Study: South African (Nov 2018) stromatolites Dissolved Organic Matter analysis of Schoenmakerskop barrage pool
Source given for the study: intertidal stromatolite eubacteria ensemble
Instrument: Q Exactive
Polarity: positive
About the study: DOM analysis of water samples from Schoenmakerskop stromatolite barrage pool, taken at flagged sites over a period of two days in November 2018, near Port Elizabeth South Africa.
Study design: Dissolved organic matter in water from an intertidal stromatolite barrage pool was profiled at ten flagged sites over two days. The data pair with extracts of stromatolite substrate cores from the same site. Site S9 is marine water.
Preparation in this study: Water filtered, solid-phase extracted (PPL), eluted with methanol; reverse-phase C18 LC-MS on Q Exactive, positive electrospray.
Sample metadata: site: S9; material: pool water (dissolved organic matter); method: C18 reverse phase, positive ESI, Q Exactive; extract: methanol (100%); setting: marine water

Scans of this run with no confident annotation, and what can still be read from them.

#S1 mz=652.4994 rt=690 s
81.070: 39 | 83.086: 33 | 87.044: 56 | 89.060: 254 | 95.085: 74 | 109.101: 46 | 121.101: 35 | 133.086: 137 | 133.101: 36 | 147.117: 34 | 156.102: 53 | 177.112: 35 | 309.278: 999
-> Tentatively CCCCCCCCC=CCCCCCCCC(=O)OCCOCCOCCOCCOCCOCCOCCOCCO or a related isomer (C34H66O10, [M+NH4]+). Class: Fatty Acyls. Estimated probability 0.55.
Chance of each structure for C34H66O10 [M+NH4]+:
- CCCCCCCCC=CCCCCCCCC(=O)OCCOCCOCCOCCOCCOCCOCCOCCO 0.55
- none of these 0.45
Peak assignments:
- 87.044 C4H7O2+
- 95.085 C7H11+
- 109.101 C8H13+
- 156.102 C8H14NO2+
- 309.278 C20H37O2+

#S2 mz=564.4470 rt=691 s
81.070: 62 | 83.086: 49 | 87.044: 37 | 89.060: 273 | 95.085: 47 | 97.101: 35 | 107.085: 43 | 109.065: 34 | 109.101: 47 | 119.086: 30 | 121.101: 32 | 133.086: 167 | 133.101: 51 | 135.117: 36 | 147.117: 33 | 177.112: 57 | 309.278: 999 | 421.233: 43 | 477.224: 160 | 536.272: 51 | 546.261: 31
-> Tentatively CCCCCCCCC=CCCCCCCCC(=O)OCCOCCOCCOCCOCCOCCO or a related isomer (C30H58O8, [M+NH4]+). Class: Fatty Acyls. Estimated probability 0.66.
Chance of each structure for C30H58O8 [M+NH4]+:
- CCCCCCCCC=CCCCCCCCC(=O)OCCOCCOCCOCCOCCOCCO 0.66
- none of these 0.34
Peak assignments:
- 81.070 C6H9+
- 83.086 C6H11+
- 95.085 C7H11+
- 107.085 C8H11+
- 109.101 C8H13+
- 133.101 C10H13+
- 309.278 C20H37O2+

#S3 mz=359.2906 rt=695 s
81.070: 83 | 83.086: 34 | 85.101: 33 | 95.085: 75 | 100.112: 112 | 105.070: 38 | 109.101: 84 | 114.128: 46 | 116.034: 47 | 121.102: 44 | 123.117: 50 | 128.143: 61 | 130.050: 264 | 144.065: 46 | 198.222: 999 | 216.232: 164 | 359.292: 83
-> Tentative composition C19H39N2O4+. Estimated probability 0.57.
Chance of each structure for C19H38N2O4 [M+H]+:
- butyl-[7-[butyl(carboxy)amino]-3-ethylheptyl]carbamic acid, CCCCN(CCCCC(CC)CCN(CCCC)C(=O)O)C(=O)O 0.18
- none of these 0.82
Peak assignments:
- 81.070 C6H9+
- 95.085 C7H11+
- 100.112 C6H14N+
- 109.101 C8H13+
- 114.128 C7H16N+
- 116.034 C4H6NO3+
- 121.102 C9H13+
- 123.117 C9H15+
- 128.143 C8H18N+
- 130.050 C5H8NO3+
- 144.065 C6H10NO3+
- 198.222 C13H28N+
- 216.232 C13H30NO+
- 359.292 precursor

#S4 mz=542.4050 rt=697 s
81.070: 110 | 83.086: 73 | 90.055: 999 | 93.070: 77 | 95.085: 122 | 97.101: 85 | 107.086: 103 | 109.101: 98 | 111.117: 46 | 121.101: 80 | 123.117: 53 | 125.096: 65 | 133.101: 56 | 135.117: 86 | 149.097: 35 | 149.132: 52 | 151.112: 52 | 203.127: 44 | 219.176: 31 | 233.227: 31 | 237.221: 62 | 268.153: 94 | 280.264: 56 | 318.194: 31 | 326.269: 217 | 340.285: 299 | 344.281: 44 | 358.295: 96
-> Tentative composition C30H56NO7+. Estimated probability 0.84.
Peak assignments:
- 81.070 C6H9+
- 83.086 C6H11+
- 90.055 C3H8NO2+
- 93.070 C7H9+
- 95.085 C7H11+
- 97.101 C7H13+
- 107.086 C8H11+
- 109.101 C8H13+
- 111.117 C8H15+
- 121.101 C9H13+
- 123.117 C9H15+
- 125.096 C8H13O+
- 133.101 C10H13+
- 135.117 C10H15+
- 149.132 C11H17+
- 151.112 C10H15O+
- 203.127 C10H19O4+
- 237.221 C16H29O+
- 280.264 C18H34NO+
- 326.269 C19H36NO3+
- 340.285 C20H38NO3+
- 358.295 C20H40NO4+

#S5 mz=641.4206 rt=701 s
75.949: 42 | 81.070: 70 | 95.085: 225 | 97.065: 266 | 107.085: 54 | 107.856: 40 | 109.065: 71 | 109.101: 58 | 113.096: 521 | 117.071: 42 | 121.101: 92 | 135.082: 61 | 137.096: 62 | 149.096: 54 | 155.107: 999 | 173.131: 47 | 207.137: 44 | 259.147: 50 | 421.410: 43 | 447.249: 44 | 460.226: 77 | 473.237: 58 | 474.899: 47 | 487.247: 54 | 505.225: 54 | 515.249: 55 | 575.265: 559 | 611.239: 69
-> [M+H]+ of C42H56O5; best candidate, uncertain: Crassostreaxanthin A acetate, CC(=O)CC1CC(C)C(C)(CC(=O)C(C)=CC=CC(C)=CC=CC=C(C)C=CC=C(C)C#CC2=C(C)CC(OC(C)=O)CC2(C)C)O1. Estimated probability 0.60.
Chance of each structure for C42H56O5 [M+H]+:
- Crassostreaxanthin A acetate, CC(=O)CC1CC(C)C(C)(CC(=O)C(C)=CC=CC(C)=CC=CC=C(C)C=CC=C(C)C#CC2=C(C)CC(OC(C)=O)CC2(C)C)O1 0.60
- none of these 0.40
Peak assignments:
- 81.070 C6H9+
- 95.085 C7H11+
- 97.065 C6H9O+
- 107.085 C8H11+
- 109.065 C7H9O+
- 109.101 C8H13+
- 113.096 C7H13O+
- 117.071 C9H9+
- 121.101 C9H13+
- 137.096 C9H13O+
- 149.096 C10H13O+
- 155.107 C9H15O2+
- 207.137 C13H19O2+
- 259.147 C20H19+
- 487.247 C31H35O5+

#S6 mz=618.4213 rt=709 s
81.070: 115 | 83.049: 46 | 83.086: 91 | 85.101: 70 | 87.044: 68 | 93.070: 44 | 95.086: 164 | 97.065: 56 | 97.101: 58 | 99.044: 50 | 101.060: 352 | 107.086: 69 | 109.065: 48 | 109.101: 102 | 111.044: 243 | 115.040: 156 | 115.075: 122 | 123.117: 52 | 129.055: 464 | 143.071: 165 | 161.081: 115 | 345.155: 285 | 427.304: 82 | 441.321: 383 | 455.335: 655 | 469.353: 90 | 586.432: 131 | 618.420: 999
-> Tentative composition C32H60NO10+.
Peak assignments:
- 81.070 C6H9+
- 83.049 C5H7O+
- 83.086 C6H11+
- 85.101 C6H13+
- 87.044 C4H7O2+
- 93.070 C7H9+
- 95.086 C7H11+
- 97.065 C6H9O+
- 97.101 C7H13+
- 99.044 C5H7O2+
- 101.060 C5H9O2+
- 107.086 C8H11+
- 109.065 C7H9O+
- 109.101 C8H13+
- 111.044 C6H7O2+
- 115.040 C5H7O3+
- 115.075 C6H11O2+
- 123.117 C9H15+
- 129.055 C6H9O3+
- 143.071 C7H11O3+
- 161.081 C7H13O4+
- 345.155 C16H25O8+
- 427.304 C24H43O6+
- 441.321 C25H45O6+
- 455.335 C26H47O6+
- 469.353 C27H49O6+
- 618.420 precursor

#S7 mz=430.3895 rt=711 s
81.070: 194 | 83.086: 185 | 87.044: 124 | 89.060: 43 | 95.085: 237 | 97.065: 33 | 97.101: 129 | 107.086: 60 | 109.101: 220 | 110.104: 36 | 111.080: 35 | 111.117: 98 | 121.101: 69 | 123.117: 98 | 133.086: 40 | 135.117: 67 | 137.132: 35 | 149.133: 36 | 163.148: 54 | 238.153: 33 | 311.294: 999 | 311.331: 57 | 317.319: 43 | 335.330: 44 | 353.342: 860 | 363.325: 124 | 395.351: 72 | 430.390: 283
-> Tentative composition C25H52NO4+. Estimated probability 0.90.
Peak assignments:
- 81.070 C6H9+
- 83.086 C6H11+
- 87.044 C4H7O2+
- 95.085 C7H11+
- 97.101 C7H13+
- 107.086 C8H11+
- 109.101 C8H13+
- 111.117 C8H15+
- 121.101 C9H13+
- 123.117 C9H15+
- 135.117 C10H15+
- 163.148 C12H19+
- 311.294 C20H39O2+
- 311.331 C21H43O+
- 317.319 C23H41+
- 335.330 C23H43O+ (C2H9NO3 lost)
- 353.342 C23H45O2+ (C2H7NO2 lost)
- 363.325 C24H43O2+ (CH9NO2 lost)
- 395.351 C25H47O3+ (H2O + NH3 lost)
- 430.390 precursor

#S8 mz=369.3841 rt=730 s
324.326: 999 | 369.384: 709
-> Likely Stearamidopropyl dimethylamine, CCCCCCCCCCCCCCCCCC(=O)NCCCN(C)C or a close isomer (C23H48N2O, [M+H]+). Class: Fatty Acyls. Estimated probability 0.81.
Chance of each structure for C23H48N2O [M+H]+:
- Stearamidopropyl dimethylamine, CCCCCCCCCCCCCCCCCC(=O)NCCCN(C)C 0.81
- none of these 0.19
Peak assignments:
- 324.326 C21H42NO+ (C2H7N lost)
- 369.384 precursor
